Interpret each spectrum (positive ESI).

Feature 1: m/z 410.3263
121.1018 27 C9H13+
135.1174 30 C10H15+
147.1163 43 C11H15+
149.1320 39 C11H17+
161.1328 46 C12H17+
201.1645 34 C15H21+
215.1810 33 C16H23+
309.2585 43 C23H33+
355.2609 29
357.2766 100 C24H37O2+
Annotation: [M+NH4]+ of C24H40O4; a weak lead is Hyodeoxycholic acid, CC(CCC(=O)O)C1CCC2C3CC(O)C4CC(O)CCC4(C)C3CCC12C or something close to it. Class: Steroids and steroid derivatives. Retention 187 s.

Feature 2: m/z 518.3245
104.1071 29 C5H14NO+
107.0843 10
125.0001 13 C2H6O4P+
146.9831 16
165.0917 8 C10H13O2+
184.0733 100 C5H15NO4P+
199.1503 9
311.2512 9
457.2323 35
516.2980 9
Annotation: A weak lead: LPC 18:3, C26H48NO7P, [M+H]+. A better scan would help confirm this. Retention 191 s.

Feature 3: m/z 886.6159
104.1070 18 C5H14NO+
184.0741 39 C5H15NO4P+
476.3127 9 C24H47NO6P+
494.3224 100 C24H49NO7P+
495.3253 23
496.3271 5
Annotation: Best ion formula, uncertain: C48H89NO11P+. A better scan would help confirm this. Retention 194 s.

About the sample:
Sample origin: Mus musculus
Instrument: impact
Material: feces
Genotype: ApoE knockout
Dataset: ApoE-Knockout Mice Hypoxia Antibiotics
Keywords: Fecal, Mouse, Hypoxia
